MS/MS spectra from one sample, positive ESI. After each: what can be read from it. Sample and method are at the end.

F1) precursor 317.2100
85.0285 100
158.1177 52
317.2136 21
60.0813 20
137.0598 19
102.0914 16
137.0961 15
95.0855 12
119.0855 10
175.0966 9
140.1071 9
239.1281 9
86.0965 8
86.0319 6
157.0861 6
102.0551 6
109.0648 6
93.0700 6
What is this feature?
By mass alone: 157.0861 C8H13O3+, 140.1071 C8H14NO+, 137.0961 C9H13O+, 119.0855 C9H11+, 109.0648 C7H9O+, 102.0914 C5H12NO+, 102.0551 C4H8NO2+, 95.0855 C7H11+, 93.0700 C7H9+, 86.0965 C5H12N+, 85.0285 C4H5O2+, 60.0813 C3H10N+. Possible markers: 85.0285 (the acylcarnitine marker). No confident formula. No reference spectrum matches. RT = 1.7 min

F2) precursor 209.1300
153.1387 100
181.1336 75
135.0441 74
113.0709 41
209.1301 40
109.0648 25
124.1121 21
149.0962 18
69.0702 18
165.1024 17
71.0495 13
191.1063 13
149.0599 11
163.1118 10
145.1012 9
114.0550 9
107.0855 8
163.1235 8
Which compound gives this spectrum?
By mass alone: 165.1024 C9H13N2O+, 163.1235 C10H15N2+, 153.1387 C9H17N2+, 149.0962 C10H13O+, 145.1012 C11H13+, 124.1121 C8H14N+, 114.0550 C5H8NO2+, 113.0709 C5H9N2O+, 109.0648 C7H9O+, 107.0855 C8H11+, 71.0495 C4H7O+, 69.0702 C5H9+. No confident formula. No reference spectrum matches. RT = 2.0 min

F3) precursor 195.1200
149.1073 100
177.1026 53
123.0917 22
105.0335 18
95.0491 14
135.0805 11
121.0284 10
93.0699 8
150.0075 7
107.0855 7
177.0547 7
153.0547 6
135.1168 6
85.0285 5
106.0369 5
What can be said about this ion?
By mass alone: 135.1168 C10H15+, 107.0855 C8H11+, 93.0699 C7H9+. No confident formula. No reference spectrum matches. RT = 2.0 min

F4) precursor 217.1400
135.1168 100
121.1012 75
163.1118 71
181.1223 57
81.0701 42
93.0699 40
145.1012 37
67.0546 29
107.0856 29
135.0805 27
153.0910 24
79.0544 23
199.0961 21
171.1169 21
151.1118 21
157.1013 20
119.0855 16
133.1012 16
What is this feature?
No confident formula. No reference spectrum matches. RT = 2.3 min

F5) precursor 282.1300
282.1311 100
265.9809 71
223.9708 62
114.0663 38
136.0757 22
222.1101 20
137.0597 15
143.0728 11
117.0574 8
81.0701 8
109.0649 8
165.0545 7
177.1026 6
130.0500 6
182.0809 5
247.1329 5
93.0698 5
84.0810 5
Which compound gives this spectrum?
Mass differences fit C2H4O2 to 222.1101. By mass alone: 130.0500 C5H8NO3+, 114.0663 C4H8N3O+, 109.0649 C7H9O+, 93.0698 C7H9+, 84.0810 C5H10N+, 81.0701 C6H9+. No confident formula. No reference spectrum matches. RT = 2.3 min

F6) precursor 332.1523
133.1012 100 C10H13+
130.0500 69 C5H8NO3+
85.0285 65 C4H5O2+
193.1223 44 C12H17O2+
151.1119 29 C10H15O+
105.0699 27 C8H9+
147.1168 26 C11H15+
93.0700 25 C7H9+
122.0270 21 C3H8NO2S+
91.0543 18 C7H7+
175.1119 16 C12H15O+
86.0318 16
84.0446 15 C4H6NO+
119.0856 13 C9H11+
81.0701 12 C6H9+
134.1044 12
131.0855 11 C10H11+
107.0856 11 C8H11+
Best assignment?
Ion C15H26NO5S+, likely [M+H]+ of C15H25NO5S; structure open. RT = 2.5 min

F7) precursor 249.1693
162.0914 100
134.0964 54
95.0856 47 C7H11+
113.0961 42 C7H13O+
135.1167 34 C10H15+
195.1378 23 C12H19O2+ (3 H2O lost)
177.1274 22 C12H17O+ (H8O4 lost)
93.0699 17 C7H9+
161.1075 17
85.1013 14 C6H13+
81.0700 11 C6H9+
149.1325 11 C11H17+
151.1118 10 C10H15O+ (C2H10O4 lost)
159.1169 10 C12H15+ (H10O5 lost)
99.0805 8 C6H11O+
85.0285 8 C4H5O2+
107.0855 8 C8H11+
79.0544 7 C6H7+
Which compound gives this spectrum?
Ion C12H25O5+, likely [M+H]+ of C12H24O5; structure open. RT = 2.5 min

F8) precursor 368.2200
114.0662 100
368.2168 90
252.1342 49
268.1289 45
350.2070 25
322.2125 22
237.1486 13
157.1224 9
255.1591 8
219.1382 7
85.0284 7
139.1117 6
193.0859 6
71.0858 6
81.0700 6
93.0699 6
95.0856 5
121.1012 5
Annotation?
By mass alone: 157.1224 C9H17O2+, 121.1012 C9H13+, 114.0662 C4H8N3O+, 95.0856 C7H11+, 93.0699 C7H9+, 85.0284 C4H5O2+, 81.0700 C6H9+, 71.0858 C5H11+. No confident formula. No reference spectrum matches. RT = 2.5 min

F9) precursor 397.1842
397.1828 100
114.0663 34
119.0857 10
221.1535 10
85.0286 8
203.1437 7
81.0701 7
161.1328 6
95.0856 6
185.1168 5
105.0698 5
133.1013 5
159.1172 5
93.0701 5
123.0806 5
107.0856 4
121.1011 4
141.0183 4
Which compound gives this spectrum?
Mass differences fit C6H8O6 to 221.1535. By mass alone: 161.1328 C12H17+, 159.1172 C12H15+, 133.1013 C10H13+, 123.0806 C8H11O+, 121.1011 C9H13+, 119.0857 C9H11+, 107.0856 C8H11+, 105.0698 C8H9+, 95.0856 C7H11+, 93.0701 C7H9+, 85.0286 C4H5O2+, 81.0701 C6H9+. No confident formula. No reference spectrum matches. RT = 3.0 min

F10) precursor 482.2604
131.0703 100 C6H11O3+
99.0441 92 C5H7O2+
221.1539 47 C14H21O2+
129.0546 42 C6H9O3+
71.0495 34 C4H7O+
253.1799 30 C15H25O3+
151.0754 29 C9H11O2+
101.0598 24 C5H9O2+
133.0648 22 C9H9O+
99.0805 12 C6H11O+
180.1019 12 C10H14NO2+
109.1013 11 C8H13+
335.2368 9
113.0597 9 C6H9O2+
71.0859 8 C5H11+
67.0546 8 C5H7+
203.1434 8 C14H19O+
175.1482 7 C13H19+
Best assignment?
Ion C21H40NO11+, likely [M+NH4]+ of C21H36O11; structure open. A better scan would help confirm this. RT = 3.0 min

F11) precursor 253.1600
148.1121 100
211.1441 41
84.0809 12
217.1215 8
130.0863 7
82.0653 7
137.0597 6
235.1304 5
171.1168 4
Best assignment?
No confident formula. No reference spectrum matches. RT = 3.0 min

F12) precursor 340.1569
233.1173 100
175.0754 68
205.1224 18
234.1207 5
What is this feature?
Tentative formulas, best first: C17H26NO4S+ (score 0.64, explains 89%). If right, neutral C17H25NO4S, [M+H]+. Under C17H26NO4S+: main product ions: 233.1173 C14H17O3+, 205.1224 C13H17O2+, 175.0754 C11H11O2+. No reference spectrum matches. RT = 3.0 min

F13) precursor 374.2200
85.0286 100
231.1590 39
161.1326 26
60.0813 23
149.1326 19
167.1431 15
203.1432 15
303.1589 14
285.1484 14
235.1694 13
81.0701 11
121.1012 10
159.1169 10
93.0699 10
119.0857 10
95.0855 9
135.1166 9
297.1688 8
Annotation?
By mass alone: 161.1326 C12H17+, 159.1169 C12H15+, 149.1326 C11H17+, 135.1166 C10H15+, 121.1012 C9H13+, 119.0857 C9H11+, 95.0855 C7H11+, 93.0699 C7H9+, 85.0286 C4H5O2+, 81.0701 C6H9+, 60.0813 C3H10N+. Possible markers: 85.0286 (the acylcarnitine marker). No confident formula. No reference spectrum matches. RT = 3.3 min

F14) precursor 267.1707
162.1278 100 C11H16N+
267.1701 83 precursor
225.1598 40 C12H21N2O2+ (C2H2O lost)
84.0809 12 C5H10N+
96.0808 8 C6H10N+
130.0863 7 C6H12NO2+
85.0285 6 C4H5O2+
163.1312 4
180.1382 4 C11H18NO+ (C3H5NO2 lost)
Identity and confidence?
Ion C14H23N2O3+, likely [M+H]+ of C14H22N2O3; structure open. Likely class: Carboxylic acids and derivatives. RT = 3.4 min.
Ranked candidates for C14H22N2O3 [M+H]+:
CC(=O)NC(CCCCn1c(C)ccc1C)C(=O)O (in silico) (19%)
not listed (81%)

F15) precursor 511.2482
335.2191 100 C18H32NaO4+
299.2364 23 C21H31O+
281.2261 21 C21H29+
511.2504 13 precursor
141.0182 11 C6H5O4+
317.2475 7 C21H33O2+
336.2224 6
133.1013 5 C10H13+
81.0701 5 C6H9+
159.1168 5 C12H15+
255.2107 5 C19H27+
95.0857 5 C7H11+
Which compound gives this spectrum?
Ion formula probably C24H40NaO10+. RT = 3.7 min

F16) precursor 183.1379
133.1012 100 C10H13+ (CH6O2 lost)
151.1118 64 C10H15O+ (CH4O lost)
109.1013 55 C8H13+ (C3H6O2 lost)
113.9637 27
107.0856 26 C8H11+ (C3H8O2 lost)
81.0701 24 C6H9+
105.0700 20 C8H9+ (C3H10O2 lost)
123.1168 18 C9H15+ (C2H4O2 lost)
91.0543 17 C7H7+ (C4H12O2 lost)
67.0546 17 C5H7+
131.9743 12
93.0700 11 C7H9+ (C4H10O2 lost)
183.1379 9 precursor
109.0648 7 C7H9O+ (C4H10O lost)
83.0493 7 C5H7O+
159.9692 6
95.0856 5 C7H11+ (C4H8O2 lost)
105.0336 5
Which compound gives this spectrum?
Ion C11H19O2+, likely [M+H]+ of C11H18O2; structure open. RT = 3.8 min

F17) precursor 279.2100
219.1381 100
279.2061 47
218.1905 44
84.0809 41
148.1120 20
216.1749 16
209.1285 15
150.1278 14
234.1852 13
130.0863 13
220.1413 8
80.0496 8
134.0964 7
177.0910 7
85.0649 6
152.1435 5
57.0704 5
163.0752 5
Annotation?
By mass alone: 57.0704 C4H9+. No confident formula. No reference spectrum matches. RT = 3.8 min

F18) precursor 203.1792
203.1796 100 precursor
130.0652 36
107.0856 26 C8H11+ (C7H12 lost)
95.0856 25 C7H11+
147.1168 25 C11H15+ (C4H8 lost)
121.1012 24 C9H13+ (C6H10 lost)
109.1013 16 C8H13+ (C7H10 lost)
133.1012 16 C10H13+ (C5H10 lost)
81.0701 13 C6H9+
93.0700 12 C7H9+
119.0857 11 C9H11+ (C6H12 lost)
105.0699 10 C8H9+ (C7H14 lost)
161.1327 8 C12H17+ (C3H6 lost)
126.0551 7
138.0548 6
69.0703 6 C5H9+
114.1277 6
91.0544 5 C7H7+
Annotation?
The ion is C15H23+. May be an in-source fragment. RT = 4.1 min

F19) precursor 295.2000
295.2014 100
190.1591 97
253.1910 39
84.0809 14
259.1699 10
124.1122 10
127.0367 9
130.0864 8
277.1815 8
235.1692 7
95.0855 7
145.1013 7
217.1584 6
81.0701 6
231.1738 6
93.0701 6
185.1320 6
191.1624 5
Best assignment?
By mass alone: 145.1013 C11H13+, 130.0864 C6H12NO2+, 124.1122 C8H14N+, 95.0855 C7H11+, 93.0701 C7H9+, 84.0809 C5H10N+, 81.0701 C6H9+. Tentative formulas, best first: C16H27N2O3+ (score 0.13, explains 82%). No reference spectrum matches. RT = 4.2 min

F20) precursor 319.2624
165.0912 100 C10H13O2+
283.2416 43 C21H31+ (2 H2O lost)
203.1067 24
301.1794 24
283.1694 22
301.2517 20 C21H33O+ (H2O lost)
135.1169 14 C10H15+
149.0962 14 C10H13O+
95.0856 11 C7H11+
201.1637 11 C15H21+
109.1013 10 C8H13+
147.1169 10 C11H15+
161.1326 10 C12H17+
177.0911 10 C11H13O2+
81.0700 10 C6H9+
189.0912 9
107.0856 9 C8H11+
121.1013 9 C9H13+
Identity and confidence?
Ion formula probably C21H35O2+. Another ion of the same compound would help confirm this. RT = 4.3 min

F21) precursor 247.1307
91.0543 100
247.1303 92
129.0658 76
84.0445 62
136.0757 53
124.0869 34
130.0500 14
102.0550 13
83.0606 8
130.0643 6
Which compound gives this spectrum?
The ion is C13H20NaO3+. Another ion of the same compound would help confirm this. RT = 4.5 min

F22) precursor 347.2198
347.2199 100 precursor
115.0755 4 C6H11O2+
123.0552 2
81.0704 2 C6H9+
121.1012 2 C9H13+
95.0857 2 C7H11+
85.0286 2 C4H5O2+
107.0855 2 C8H11+
145.1012 2 C11H13+
311.2017 2 C21H27O2+ (2 H2O lost)
93.0700 2 C7H9+
109.1011 2 C8H13+
329.2121 1 C21H29O3+ (H2O lost)
147.1167 1 C11H15+
59.0498 1 C3H7O+
100.0473 1
135.0801 1 C9H11O+
133.1012 1 C10H13+
Annotation?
Ion formula probably C21H31O4+. RT = 4.7 min

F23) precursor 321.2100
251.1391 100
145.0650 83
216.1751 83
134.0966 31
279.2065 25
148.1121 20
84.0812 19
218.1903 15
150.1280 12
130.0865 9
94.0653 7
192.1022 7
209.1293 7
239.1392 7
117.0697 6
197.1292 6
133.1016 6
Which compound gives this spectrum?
By mass alone: 150.1280 C10H16N+, 148.1121 C10H14N+, 134.0966 C9H12N+, 133.1016 C10H13+, 117.0697 C9H9+, 94.0653 C6H8N+, 84.0812 C5H10N+. Possible markers: 84.0812 (lysine or pipecolate immonium). No confident formula. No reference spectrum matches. RT = 4.7 min

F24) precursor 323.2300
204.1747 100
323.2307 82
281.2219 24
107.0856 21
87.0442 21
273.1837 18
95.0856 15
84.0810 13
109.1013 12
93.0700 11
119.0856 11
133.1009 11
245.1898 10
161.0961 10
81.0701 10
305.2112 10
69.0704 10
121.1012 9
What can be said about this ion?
By mass alone: 121.1012 C9H13+, 119.0856 C9H11+, 109.1013 C8H13+, 107.0856 C8H11+, 95.0856 C7H11+, 93.0700 C7H9+, 87.0442 C4H7O2+, 84.0810 C5H10N+, 81.0701 C6H9+, 69.0704 C5H9+. No confident formula. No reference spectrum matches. RT = 5.0 min

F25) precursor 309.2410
71.0859 100 C5H11+
89.0598 70
151.0972 62
95.0854 57 C7H11+
81.0699 56 C6H9+
85.1013 53 C6H13+
57.0704 48 C4H9+
131.0852 47 C10H11+
59.0496 46 C3H7O+
109.1017 44 C8H13+
259.2068 44 C18H27O+ (CH6O2 lost)
147.1175 44 C11H15+
291.1958 43
145.1019 43 C11H13+
119.0859 40 C9H11+
121.1018 40 C9H13+
107.0860 39 C8H11+
105.0703 38 C8H9+
Identity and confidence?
Ion formula probably C19H33O3+. Another ion of the same compound would help confirm this. RT = 5.0 min

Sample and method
Source: Homo sapiens
Mass spectrometer: Q Exactive
Study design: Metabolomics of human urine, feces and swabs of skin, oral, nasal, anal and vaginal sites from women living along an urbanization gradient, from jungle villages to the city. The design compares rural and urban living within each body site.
Sample metadata: clinical group: healthy; method: C18 positive ESI, Q Exactive; extract: methanol; material: urine
Project: Amerindians UrbanizationGradient
Keywords: feces, urine, skin, urban
